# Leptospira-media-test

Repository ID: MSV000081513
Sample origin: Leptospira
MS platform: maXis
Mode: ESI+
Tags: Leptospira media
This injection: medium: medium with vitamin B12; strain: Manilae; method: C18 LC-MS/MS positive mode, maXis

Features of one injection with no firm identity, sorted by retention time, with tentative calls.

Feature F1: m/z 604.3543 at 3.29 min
87.045/111 "C4H7O2+"
89.060/526 "C4H9O2+"
99.043/99 "C5H7O2+"
111.044/316 "C6H7O2+"
125.058/168
129.056/221
133.087/1000
137.054/99
151.096/130 "C6H15O4+"
155.071/428 "C8H11O3+"
173.079/127
175.094/192
177.114/444
199.093/118
221.138/105 "C10H21O5+"
243.125/178 "C15H17NO2+•"
261.130/96
305.166/122
587.328/636 "C26H51O14+ (loss of NH3)"
588.333/235
604.352/117 "precursor"
ID: Ion formula C26H54NO14+; adduct and structure open. (p = 0.98)

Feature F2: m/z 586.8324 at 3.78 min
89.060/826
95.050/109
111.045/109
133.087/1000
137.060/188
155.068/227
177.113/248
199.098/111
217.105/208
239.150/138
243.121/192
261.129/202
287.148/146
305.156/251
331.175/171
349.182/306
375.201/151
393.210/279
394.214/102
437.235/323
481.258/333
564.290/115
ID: Small ions: 133.087 C6H13O3+, 111.045 C6H7O2+, 95.050 C6H7O+, 89.060 C4H9O2+. Possible markers: 133.087 (polyethylene glycol unit), 89.060 (polyethylene glycol unit).

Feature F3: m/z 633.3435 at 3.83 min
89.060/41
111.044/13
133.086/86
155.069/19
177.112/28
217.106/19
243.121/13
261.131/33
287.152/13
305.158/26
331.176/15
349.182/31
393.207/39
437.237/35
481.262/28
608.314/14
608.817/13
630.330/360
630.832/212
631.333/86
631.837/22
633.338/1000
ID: Small ions: 133.086 C6H13O3+, 89.060 C4H9O2+. Possible markers: 133.086 (polyethylene glycol unit).

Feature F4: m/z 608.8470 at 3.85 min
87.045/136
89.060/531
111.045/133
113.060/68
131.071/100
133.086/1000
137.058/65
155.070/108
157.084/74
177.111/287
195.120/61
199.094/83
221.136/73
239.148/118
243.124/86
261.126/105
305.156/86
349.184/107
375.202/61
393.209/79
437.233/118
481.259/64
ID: Small ions: 155.070 C8H11O3+, 131.071 C6H11O3+, 89.060 C4H9O2+. Possible markers: 89.060 (polyethylene glycol unit).

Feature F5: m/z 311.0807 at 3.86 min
92.050/121 "C6H6N+ (*c1ccc(N)cc1)"
108.044/291 "C6H6NO+"
110.060/23
125.057/27
127.050/34
141.053/34
154.060/113
155.068/76
156.011/373 "C6H6NO2S+ (*S(=O)(=O)c1ccc(N)cc1)"
156.076/1000 "C6H10N3O2+ (*Nc1cc(OC)nc(OC)n1)"
157.013/29
157.079/70
173.058/56
218.022/78 "C6H8N3O4S+ (*S(=O)(=O)Nc1cc(OC)nc(OC)n1)"
230.081/44
245.103/127 "C12H13N4O2+ (loss of H2O2S)"
311.081/219 "precursor"
ID: Likely Sulfadimethoxine, COc1cc(NS(=O)(=O)c2ccc(N)cc2)nc(OC)n1 (C12H14N4O4S, [M+H]+). (p = 0.79).
Candidates for C12H14N4O4S [M+H]+, with the chance of each: Sulfadimethoxine, COc1cc(NS(=O)(=O)c2ccc(N)cc2)nc(OC)n1, p=0.79 | sulphamoprine, COc1cc(OC)nc(NS(=O)(=O)c2ccc(N)cc2)n1, p=0.09 | Sulfadoxine, COc1ncnc(NS(=O)(=O)c2ccc(N)cc2)c1OC, p=0.05 | none of these, p=0.07

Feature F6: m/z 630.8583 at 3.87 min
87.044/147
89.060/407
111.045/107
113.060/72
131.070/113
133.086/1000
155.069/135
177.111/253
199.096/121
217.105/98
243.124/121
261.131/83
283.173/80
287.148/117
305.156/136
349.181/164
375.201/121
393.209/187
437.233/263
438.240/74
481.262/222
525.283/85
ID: Small ions: 133.086 C6H13O3+, 113.060 C6H9O2+, 89.060 C4H9O2+, 87.044 C4H7O2+. Possible markers: 133.086 (polyethylene glycol unit), 89.060 (polyethylene glycol unit).

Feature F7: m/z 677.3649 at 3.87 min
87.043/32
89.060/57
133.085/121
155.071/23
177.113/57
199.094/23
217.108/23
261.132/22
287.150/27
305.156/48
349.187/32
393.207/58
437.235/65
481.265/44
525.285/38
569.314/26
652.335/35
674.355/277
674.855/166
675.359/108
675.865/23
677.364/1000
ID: Small ions: 155.071 C8H11O3+, 89.060 C4H9O2+, 87.043 C4H7O2+. Possible markers: 89.060 (polyethylene glycol unit).

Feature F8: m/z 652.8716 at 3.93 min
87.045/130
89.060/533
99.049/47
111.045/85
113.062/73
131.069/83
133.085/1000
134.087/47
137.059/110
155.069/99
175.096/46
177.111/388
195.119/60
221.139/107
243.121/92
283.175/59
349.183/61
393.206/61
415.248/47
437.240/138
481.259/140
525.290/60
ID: Small ions: 111.045 C6H7O2+, 89.060 C4H9O2+, 87.045 C4H7O2+. Possible markers: 89.060 (polyethylene glycol unit).

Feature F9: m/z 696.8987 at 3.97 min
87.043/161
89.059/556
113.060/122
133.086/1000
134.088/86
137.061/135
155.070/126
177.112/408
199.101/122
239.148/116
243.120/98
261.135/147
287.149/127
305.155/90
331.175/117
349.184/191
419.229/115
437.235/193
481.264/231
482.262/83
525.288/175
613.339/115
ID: Small ions: 155.070 C8H11O3+, 133.086 C6H13O3+, 113.060 C6H9O2+, 89.059 C4H9O2+, 87.043 C4H7O2+. Possible markers: 133.086 (polyethylene glycol unit), 89.059 (polyethylene glycol unit).

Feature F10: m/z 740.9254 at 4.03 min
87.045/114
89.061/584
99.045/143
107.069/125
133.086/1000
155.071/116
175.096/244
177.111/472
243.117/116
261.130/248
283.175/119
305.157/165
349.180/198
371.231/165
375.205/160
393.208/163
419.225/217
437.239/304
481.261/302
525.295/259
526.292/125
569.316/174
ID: Small ions: 155.071 C8H11O3+, 133.086 C6H13O3+, 99.045 C5H7O2+, 87.045 C4H7O2+. Possible markers: 133.086 (polyethylene glycol unit).

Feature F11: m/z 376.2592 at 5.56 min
208.145/67 "C11H18N3O+ (loss of C10H16O2)"
209.129/139 "C11H17N2O2+ (loss of C10H17NO)"
210.130/19
218.129/57 "C12H16N3O+ (loss of C9H18O2)"
275.177/47
292.204/224
293.189/108
302.188/183
303.186/30
331.208/28
358.249/34 "C21H32N3O2+ (loss of H2O)"
376.260/1000 "precursor"
ID: [M+H]+ of C21H33N3O3; best candidate, uncertain: CC(C)(C)C(=O)Nc1cc(NC(=O)C(C)(C)C)cc(NC(=O)C(C)(C)C)c1. Likely class: Benzene and substituted derivatives. (p = 0.69).
Candidates for C21H33N3O3 [M+H]+, with the chance of each: CC(C)(C)C(=O)Nc1cc(NC(=O)C(C)(C)C)cc(NC(=O)C(C)(C)C)c1, p=0.69 | none of these, p=0.31

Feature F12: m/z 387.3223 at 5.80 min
70.066/137 "C4H8N+"
83.087/27
97.074/49
97.101/41 "C7H13+"
112.075/33
113.071/56 "C5H9N2O+"
114.052/31
115.086/1000 "C5H11N2O+"
116.071/448 "C5H10NO2+"
133.098/93 "C5H13N2O2+"
141.065/68 "C6H9N2O2+"
158.081/71 "C7H12NO3+"
159.078/43
237.222/29
333.290/75 "C21H37N2O+ (loss of 3 H2O)"
351.304/79
352.285/188 "C21H38NO3+ (loss of H2O + NH3)"
353.288/29
369.313/71 "C21H41N2O3+ (loss of H2O)"
370.295/93 "C21H40NO4+ (loss of NH3)"
371.300/27
387.324/94 "precursor"
ID: Tentatively 3-hydroxyhexadecanoyl ornithine, CCCCCCCCCCCCCC(O)CC(=O)NC(CCCN)C(=O)O or a related isomer (C21H42N2O4, [M+H]+). Likely class: Carboxylic acids and derivatives. (p = 0.59).
Candidates for C21H42N2O4 [M+H]+, with the chance of each: 3-hydroxyhexadecanoyl ornithine, CCCCCCCCCCCCCC(O)CC(=O)NC(CCCN)C(=O)O, p=0.59 | none of these, p=0.41

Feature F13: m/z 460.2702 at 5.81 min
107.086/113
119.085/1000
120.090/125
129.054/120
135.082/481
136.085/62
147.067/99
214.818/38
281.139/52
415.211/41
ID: Small ions: 119.085 C9H11+, 107.086 C8H11+.

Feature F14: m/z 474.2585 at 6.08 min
120.965/114
172.952/35
176.995/43
195.003/143 "C3H9NaO6P+"
228.978/52
246.986/39
308.941/40
311.184/31
311.258/438 "C19H35O3+ (loss of C2H7NNaO4P)"
312.262/92
329.203/34
351.248/81
364.968/32
413.204/134 "C19H35NaO6P+ (loss of C2H7NO)"
414.202/31
431.217/1000 "C19H37NaO7P+ (loss of C2H5N)"
432.218/199
433.224/37
447.182/442
448.186/145
465.189/51
474.256/75 "precursor"
ID: Tentatively the lipid LPE 16:1 (C21H42NO7P, [M+Na]+). (p = 0.53)

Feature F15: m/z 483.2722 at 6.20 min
97.100/23
98.985/83
109.101/22
121.101/36
123.120/27
135.118/31
155.010/133 "C3H8O5P+"
173.022/98 "C3H10O6P+"
237.219/37
247.056/31
311.259/1000 "C19H35O3+ (loss of C3H9O6P)"
312.263/221
313.262/32
ID: Tentatively the lipid LPG 16:1 (C22H43O9P, [M+H]+). (p = 0.52)

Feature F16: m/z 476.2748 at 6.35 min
85.101/45 "C6H13+"
120.969/158 "C2H2O4P+"
155.008/40
164.008/175 "C2H8NNaO4P+"
195.005/78
228.971/40
306.281/119
313.273/1000 "C19H37O3+ (loss of C2H7NNaO4P)"
314.276/207
337.276/334
338.276/63
405.165/85
431.217/46 "C19H37NaO7P+ (loss of C2H7N)"
433.234/341 "C19H39NaO7P+ (loss of C2H5N)"
434.235/107
449.203/76
467.210/45
ID: Likely the lipid LPE 16:0 (C21H44NO7P, [M+Na]+). (p = 0.86)

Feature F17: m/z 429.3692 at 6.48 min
83.087/28
84.082/551 "C5H10N+"
85.085/33
101.108/26
112.076/21
127.087/41 "C6H11N2O+"
129.102/891 "C6H13N2O+"
130.086/1000 "C6H12NO2+"
131.089/77
135.119/24
147.112/622 "C6H15N2O2+"
148.115/37
149.135/32
155.081/91 "C7H11N2O2+"
173.092/81 "C7H13N2O3+"
247.247/21
375.337/46 "C24H43N2O+ (loss of 3 H2O)"
393.345/58
394.340/35
411.361/231
412.359/79
429.369/714 "precursor"
ID: Tentatively 6-amino-2-(12-hydroxyoctadecanoylamino)hexanoic acid, CCCCCCC(O)CCCCCCCCCCC(=O)NC(CCCCN)C(=O)O or a related isomer (C24H48N2O4, [M+H]+). Likely class: Carboxylic acids and derivatives. (p = 0.52).
Candidates for C24H48N2O4 [M+H]+, with the chance of each: 6-amino-2-(12-hydroxyoctadecanoylamino)hexanoic acid, CCCCCCC(O)CCCCCCCCCCC(=O)NC(CCCCN)C(=O)O, p=0.25 | CCCCCCC(O)CCCCCCCCCCC(=O)NCCCCC(N)C(=O)O (in silico), p=0.03 | none of these, p=0.72

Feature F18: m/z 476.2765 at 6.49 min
120.966/56
145.997/31
195.004/71
210.966/28
228.979/53
246.990/32
270.929/36
308.295/224 "C20H38NO+ (loss of CH6NaO6P)"
308.944/96
313.275/423 "C19H37O3+ (loss of C2H7NNaO4P)"
314.275/90
339.290/60
353.264/62 "C19H38NaO4+ (loss of C2H6NO3P)"
364.970/60
415.222/89 "C19H37NaO6P+ (loss of C2H7NO)"
416.223/29
433.233/1000 "C19H39NaO7P+ (loss of C2H5N)"
434.235/277
449.196/160
450.205/41
467.205/140
476.275/91 "precursor"
ID: Tentatively the lipid LPE 16:0 (C21H44NO7P, [M+Na]+). (p = 0.58)

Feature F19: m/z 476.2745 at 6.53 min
93.072/46
95.085/35
107.084/37
120.964/35
135.116/49 "C10H15+"
139.109/34
149.130/33
195.005/58
265.256/51
308.294/499
309.301/40
313.274/344 "C19H37O3+ (loss of C2H7NNaO4P)"
314.275/59
337.278/41
339.290/1000
340.292/72
353.265/46 "C19H38NaO4+ (loss of C2H6NO3P)"
405.168/65
415.211/40
433.234/698 "C19H39NaO7P+ (loss of C2H5N)"
434.236/99
476.272/51 "precursor"
ID: Best ion formula, uncertain: C21H44NNaO7P+. Likely class: Glycerophospholipids. (p = 0.70)

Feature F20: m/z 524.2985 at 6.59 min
98.984/87 "H4O4P+"
155.010/156 "C3H8O5P+"
173.017/74
184.075/60 "C12H10NO+"
210.965/54
265.251/55
339.289/1000 "C21H39O3+ (loss of C3H8NO6P)"
340.295/170
341.300/74
352.284/110 "C21H38NO3+ (loss of C3H9O6P)"
467.216/63
ID: Tentatively the lipid LPS 18:1 (C24H46NO9P, [M+H]+). (p = 0.66)

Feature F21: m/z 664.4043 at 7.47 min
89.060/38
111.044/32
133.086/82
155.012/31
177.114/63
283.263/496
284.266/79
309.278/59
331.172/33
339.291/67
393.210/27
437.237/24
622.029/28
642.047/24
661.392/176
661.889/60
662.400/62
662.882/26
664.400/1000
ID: Small ions: 133.086 C6H13O3+, 89.060 C4H9O2+. Possible markers: 133.086 (polyethylene glycol unit).

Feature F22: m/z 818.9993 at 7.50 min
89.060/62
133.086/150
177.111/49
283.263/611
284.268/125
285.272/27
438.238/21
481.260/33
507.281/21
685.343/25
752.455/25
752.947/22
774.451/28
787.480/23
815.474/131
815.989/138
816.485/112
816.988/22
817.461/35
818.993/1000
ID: Small ions: 133.086 C6H13O3+, 89.060 C4H9O2+. Possible markers: 133.086 (polyethylene glycol unit).
